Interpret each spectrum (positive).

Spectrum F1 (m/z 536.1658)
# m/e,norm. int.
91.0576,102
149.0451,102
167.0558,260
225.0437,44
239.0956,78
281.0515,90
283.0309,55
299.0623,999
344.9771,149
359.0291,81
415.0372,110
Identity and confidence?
Likely siloxane background ion. (p = 0.95). RT = 6.7 min

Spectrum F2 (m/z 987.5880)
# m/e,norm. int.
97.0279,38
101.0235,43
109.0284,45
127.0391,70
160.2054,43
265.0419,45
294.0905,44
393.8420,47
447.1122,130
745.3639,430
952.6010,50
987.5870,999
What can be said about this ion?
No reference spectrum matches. No confident formula. Fragments with one fitting formula: 127.0391 C6H7O3+, 101.0235 C4H5O3+. RT = 6.3 min

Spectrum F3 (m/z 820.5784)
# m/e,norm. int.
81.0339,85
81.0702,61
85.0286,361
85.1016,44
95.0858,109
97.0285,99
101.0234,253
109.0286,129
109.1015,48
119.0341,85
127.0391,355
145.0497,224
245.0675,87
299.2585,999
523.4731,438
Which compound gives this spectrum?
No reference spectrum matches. No confident formula. Fragments with one fitting formula: 109.0286 C6H5O2+, 101.0234 C4H5O3+, 95.0858 C7H11+, 85.0286 C4H5O2+, 81.0702 C6H9+, 81.0339 C5H5O+. RT = 6.6 min

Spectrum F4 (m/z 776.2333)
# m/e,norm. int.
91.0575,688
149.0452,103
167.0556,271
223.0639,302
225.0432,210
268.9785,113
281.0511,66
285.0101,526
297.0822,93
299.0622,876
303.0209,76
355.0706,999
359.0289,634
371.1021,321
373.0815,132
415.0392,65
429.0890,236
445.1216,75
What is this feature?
Likely siloxane background ion. (p = 0.95). RT = 6.2 min

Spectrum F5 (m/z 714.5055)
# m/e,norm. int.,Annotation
81.0701,221,C6H9+
83.0858,138,C6H11+
85.1016,75,C6H13+
95.0858,241,C7H11+
97.1013,90,C7H13+
109.1014,171,C8H13+
120.9663,999,
123.1173,107,C9H15+
164.0086,947,C2H8NNaO4P+
250.8761,73,
511.4931,69,
537.4841,276,C32H66NaO4+
551.5035,275,
559.4727,345,
573.4885,363,
657.4493,336,C34H67NaO8P+
671.4611,211,C35H69NaO8P+
714.5029,415,C37H74NNaO8P+ precursor
What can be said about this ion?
The ion is C37H74NNaO8P+. Likely class: Glycerophospholipids. (p = 0.97). RT = 6.7 min

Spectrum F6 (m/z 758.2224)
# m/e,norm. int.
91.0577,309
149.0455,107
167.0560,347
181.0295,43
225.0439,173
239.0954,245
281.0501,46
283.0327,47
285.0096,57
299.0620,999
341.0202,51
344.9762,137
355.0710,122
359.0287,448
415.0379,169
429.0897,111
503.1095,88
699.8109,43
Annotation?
Likely siloxane background ion. (p = 0.95). RT = 6.2 min

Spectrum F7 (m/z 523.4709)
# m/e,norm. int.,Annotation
76.0324,45,
78.1136,54,
81.0702,275,C6H9+
83.0857,134,C6H11+
85.1014,182,C6H13+
95.0857,494,C7H11+
97.1013,153,C7H13+
109.1013,257,C8H13+
111.1170,107,C8H15+
123.1169,155,C9H15+
125.1329,60,C9H17+
129.9226,74,
137.1328,101,C10H17+
191.2257,64,
523.4734,999,C33H63O4+ precursor
Which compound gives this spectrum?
Ion formula probably C33H63O4+. (p = 0.66). RT = 6.4 min

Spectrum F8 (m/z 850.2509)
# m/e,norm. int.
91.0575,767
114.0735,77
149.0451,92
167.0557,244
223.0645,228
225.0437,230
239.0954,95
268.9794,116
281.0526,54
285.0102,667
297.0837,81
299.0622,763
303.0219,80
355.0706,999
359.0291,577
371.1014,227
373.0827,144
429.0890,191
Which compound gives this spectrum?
Likely siloxane background ion. (p = 0.95). RT = 6.6 min

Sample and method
Organism or sample type: Bacillus subtilis
MS platform: Q Exactive
Study design: Bacillus subtilis variants recovered before (pre-ST) and after (post-ST) coculture with the soil fungus Setophoma terrestris were profiled by LC-MS/MS. The study asks how the metabolome changed, notably lipopeptides, and what drives the gain of antifungal activity. Many runs here (Bsub4_N) are bioactivity-guided fractions.
Title: Bacillus-Fungus interaction IV
Tags: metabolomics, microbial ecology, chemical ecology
